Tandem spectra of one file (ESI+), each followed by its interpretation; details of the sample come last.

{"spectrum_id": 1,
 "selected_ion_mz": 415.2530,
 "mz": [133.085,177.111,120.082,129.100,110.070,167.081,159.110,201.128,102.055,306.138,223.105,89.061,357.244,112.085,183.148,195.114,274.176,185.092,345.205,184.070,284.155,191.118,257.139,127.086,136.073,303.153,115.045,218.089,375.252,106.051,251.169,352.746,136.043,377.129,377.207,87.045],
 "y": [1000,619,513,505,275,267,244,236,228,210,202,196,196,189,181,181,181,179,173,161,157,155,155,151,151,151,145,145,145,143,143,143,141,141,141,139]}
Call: Fragments with one fitting formula: 102.055 C4H8NO2+, 89.061 C4H9O2+. Observed at 198 s.

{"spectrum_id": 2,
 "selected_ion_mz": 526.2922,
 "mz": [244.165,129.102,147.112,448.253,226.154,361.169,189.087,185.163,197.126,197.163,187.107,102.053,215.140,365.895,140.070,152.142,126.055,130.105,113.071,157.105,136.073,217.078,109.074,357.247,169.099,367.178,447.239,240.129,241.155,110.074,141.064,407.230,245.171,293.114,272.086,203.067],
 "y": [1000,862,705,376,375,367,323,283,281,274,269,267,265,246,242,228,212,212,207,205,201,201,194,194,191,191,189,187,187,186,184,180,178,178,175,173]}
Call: Fragments with one fitting formula: 147.112 C6H15N2O2+, 113.071 C5H9N2O+. Observed at 199 s.

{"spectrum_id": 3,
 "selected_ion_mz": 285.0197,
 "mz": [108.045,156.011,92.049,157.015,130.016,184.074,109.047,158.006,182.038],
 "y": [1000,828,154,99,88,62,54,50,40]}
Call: [M+H]+ of C10H9ClN4O2S; best candidate, uncertain: Sulfachloropyridazine, Nc1ccc(S(=O)(=O)Nc2ccc(Cl)nn2)cc1. Class: Benzene and substituted derivatives. Confidence 0.51. Observed at 201 s.
Peak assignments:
92.049: C6H6N+
108.045: C6H6NO+
130.016: C4H5ClN3+
156.011: C6H6NO2S+
182.038: C7H8N3OS+
Candidates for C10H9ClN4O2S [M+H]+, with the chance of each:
Sulfachloropyridazine, Nc1ccc(S(=O)(=O)Nc2ccc(Cl)nn2)cc1, p=51%
Sulfaclozine, Nc1ccc(S(=O)(=O)Nc2cncc(Cl)n2)cc1, p=4%
something else, p=45%

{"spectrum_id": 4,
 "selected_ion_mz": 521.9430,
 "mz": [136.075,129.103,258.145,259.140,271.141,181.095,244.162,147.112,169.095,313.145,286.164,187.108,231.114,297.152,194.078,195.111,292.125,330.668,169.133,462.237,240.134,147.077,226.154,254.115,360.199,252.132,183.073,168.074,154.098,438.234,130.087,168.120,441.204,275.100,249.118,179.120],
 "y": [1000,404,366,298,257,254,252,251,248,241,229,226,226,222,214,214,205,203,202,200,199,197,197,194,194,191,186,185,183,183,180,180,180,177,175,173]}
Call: Fragments with one fitting formula: 147.112 C6H15N2O2+, 130.087 C6H12NO2+. Observed at 203 s.

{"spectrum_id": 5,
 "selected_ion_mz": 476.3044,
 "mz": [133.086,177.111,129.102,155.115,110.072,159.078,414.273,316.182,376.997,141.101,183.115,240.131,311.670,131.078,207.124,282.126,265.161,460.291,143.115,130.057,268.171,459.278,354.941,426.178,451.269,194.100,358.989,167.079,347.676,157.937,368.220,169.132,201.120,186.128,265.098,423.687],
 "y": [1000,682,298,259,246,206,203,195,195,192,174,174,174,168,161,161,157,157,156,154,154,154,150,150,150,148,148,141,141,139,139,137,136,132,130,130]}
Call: Composition C20H46NO11+; not identified further. This scan alone may not settle the call. Observed at 205 s.

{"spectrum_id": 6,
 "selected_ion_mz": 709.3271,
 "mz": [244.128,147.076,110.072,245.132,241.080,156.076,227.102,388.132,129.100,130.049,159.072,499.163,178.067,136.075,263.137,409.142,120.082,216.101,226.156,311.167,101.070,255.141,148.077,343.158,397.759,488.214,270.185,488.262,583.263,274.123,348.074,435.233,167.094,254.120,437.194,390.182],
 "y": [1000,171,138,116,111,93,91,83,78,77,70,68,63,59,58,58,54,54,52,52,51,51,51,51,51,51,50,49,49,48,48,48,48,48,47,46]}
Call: Fragments with one fitting formula: 130.049 C5H8NO3+, 101.070 C4H9N2O+. Observed at 206 s.

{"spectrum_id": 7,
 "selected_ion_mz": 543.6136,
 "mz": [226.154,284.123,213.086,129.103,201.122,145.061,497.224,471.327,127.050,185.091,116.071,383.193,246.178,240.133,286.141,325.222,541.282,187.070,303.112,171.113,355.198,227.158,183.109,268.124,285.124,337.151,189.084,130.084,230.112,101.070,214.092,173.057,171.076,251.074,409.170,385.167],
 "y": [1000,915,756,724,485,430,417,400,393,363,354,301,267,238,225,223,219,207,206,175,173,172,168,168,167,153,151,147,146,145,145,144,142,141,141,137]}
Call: Fragments with one fitting formula: 129.103 C6H13N2O+, 116.071 C5H10NO2+, 101.070 C4H9N2O+. Observed at 209 s.

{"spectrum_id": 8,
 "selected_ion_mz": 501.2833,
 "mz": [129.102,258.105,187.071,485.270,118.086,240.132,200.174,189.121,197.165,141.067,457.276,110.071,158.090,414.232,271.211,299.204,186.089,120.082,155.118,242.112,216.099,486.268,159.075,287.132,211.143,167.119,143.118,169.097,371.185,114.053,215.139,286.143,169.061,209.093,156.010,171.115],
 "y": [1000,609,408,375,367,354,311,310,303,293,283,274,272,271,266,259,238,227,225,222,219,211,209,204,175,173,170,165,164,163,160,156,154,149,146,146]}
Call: Fragments with one fitting formula: 167.119 C9H15N2O+, 155.118 C8H15N2O+, 118.086 C5H12NO2+. Observed at 214 s.

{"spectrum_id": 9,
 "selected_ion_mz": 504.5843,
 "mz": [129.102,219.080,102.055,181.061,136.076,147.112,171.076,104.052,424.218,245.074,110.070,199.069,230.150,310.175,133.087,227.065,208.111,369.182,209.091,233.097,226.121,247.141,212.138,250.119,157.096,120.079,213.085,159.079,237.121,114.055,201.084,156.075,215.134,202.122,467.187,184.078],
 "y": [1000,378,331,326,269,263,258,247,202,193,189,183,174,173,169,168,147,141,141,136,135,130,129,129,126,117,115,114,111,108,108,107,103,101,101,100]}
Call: Fragments with one fitting formula: 147.112 C6H15N2O2+, 114.055 C5H8NO2+, 102.055 C4H8NO2+. Observed at 215 s.

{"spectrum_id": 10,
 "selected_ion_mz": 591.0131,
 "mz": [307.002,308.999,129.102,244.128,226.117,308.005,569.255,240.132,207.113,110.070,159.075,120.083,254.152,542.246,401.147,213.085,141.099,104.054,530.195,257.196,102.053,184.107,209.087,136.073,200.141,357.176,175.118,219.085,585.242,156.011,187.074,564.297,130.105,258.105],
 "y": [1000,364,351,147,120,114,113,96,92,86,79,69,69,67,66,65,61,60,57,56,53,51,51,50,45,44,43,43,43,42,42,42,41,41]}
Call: Composition C20H18Cl2N8NaO4S2+; not identified further. This scan alone may not settle the call. Confidence 0.95. Observed at 216 s.
Peak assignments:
104.054: C4H10NS+
129.102: C6H13N2O+
136.073: C6H11NNaO+
200.141: C14H18N+

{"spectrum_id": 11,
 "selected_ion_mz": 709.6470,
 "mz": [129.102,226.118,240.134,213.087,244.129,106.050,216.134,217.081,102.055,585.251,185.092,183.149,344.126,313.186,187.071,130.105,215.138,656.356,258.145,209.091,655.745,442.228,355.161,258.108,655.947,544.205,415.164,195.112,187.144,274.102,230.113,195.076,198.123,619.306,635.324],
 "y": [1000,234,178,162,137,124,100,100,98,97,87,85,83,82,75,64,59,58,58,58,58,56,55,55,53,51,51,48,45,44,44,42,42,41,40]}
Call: Tentative formulas, best first: C43H85N2O5+ (88% of fragment height). Fragments with one fitting formula: 106.050 C3H8NO3+, 102.055 C4H8NO2+. Observed at 217 s.

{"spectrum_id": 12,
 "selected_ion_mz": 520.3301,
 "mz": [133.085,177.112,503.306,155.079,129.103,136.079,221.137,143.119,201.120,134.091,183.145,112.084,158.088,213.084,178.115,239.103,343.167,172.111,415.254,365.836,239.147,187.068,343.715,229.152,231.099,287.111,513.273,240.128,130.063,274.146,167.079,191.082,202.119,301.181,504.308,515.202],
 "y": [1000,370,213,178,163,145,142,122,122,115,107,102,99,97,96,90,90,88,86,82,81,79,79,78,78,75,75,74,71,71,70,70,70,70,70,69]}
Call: [M+NH4]+ of C22H46O12; a weak lead is undecaethylene glycol, OCCOCCOCCOCCOCCOCCOCCOCCOCCOCCOCCO or something close to it. This scan alone may not settle the call. Confidence 0.69. Observed at 219 s.
Peak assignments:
133.085: C6H13O3+
172.111: C12H14N+
177.112: C8H17O4+
221.137: C10H21O5+
239.147: C10H23O6+
415.254: C18H39O10+
503.306: C22H47O12+ (loss of NH3)
Candidates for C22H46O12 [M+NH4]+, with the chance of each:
undecaethylene glycol, OCCOCCOCCOCCOCCOCCOCCOCCOCCOCCOCCO, p=30%
something else, p=70%

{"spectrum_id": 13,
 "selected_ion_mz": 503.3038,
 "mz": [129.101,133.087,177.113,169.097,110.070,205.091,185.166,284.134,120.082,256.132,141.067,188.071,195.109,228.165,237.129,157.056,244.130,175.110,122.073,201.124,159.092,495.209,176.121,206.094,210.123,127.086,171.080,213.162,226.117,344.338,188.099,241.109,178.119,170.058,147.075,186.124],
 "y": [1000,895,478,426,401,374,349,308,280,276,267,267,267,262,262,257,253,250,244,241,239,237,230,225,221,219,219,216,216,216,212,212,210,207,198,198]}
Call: Fragments with one fitting formula: 147.075 C5H11N2O3+. Observed at 219 s.

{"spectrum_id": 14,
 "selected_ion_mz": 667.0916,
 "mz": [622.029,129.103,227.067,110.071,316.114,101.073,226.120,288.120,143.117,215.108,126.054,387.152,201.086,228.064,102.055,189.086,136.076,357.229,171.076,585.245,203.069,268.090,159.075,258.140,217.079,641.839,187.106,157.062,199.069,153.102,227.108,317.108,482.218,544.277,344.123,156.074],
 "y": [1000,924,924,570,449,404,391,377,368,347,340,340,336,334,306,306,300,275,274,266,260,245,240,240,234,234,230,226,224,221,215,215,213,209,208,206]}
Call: Fragments with one fitting formula: 102.055 C4H8NO2+. Observed at 219 s.

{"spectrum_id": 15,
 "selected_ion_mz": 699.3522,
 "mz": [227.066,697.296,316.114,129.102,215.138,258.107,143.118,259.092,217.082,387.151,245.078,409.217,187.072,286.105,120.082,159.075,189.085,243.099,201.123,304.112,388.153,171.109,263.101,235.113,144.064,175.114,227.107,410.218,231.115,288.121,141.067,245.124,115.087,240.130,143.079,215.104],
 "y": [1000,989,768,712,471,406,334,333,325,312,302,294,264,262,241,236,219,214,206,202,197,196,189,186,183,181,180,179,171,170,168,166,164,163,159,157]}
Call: Fragments with one fitting formula: 143.118 C7H15N2O+, 120.082 C8H10N+, 115.087 C5H11N2O+. Observed at 220 s.

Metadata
Sample origin: Homo sapiens
Mass spectrometer: maXis
Study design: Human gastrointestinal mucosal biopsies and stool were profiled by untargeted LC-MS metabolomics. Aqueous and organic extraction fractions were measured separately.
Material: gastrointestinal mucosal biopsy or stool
Method: aqueous extract, maXis
Project: Human dataset
MassIVE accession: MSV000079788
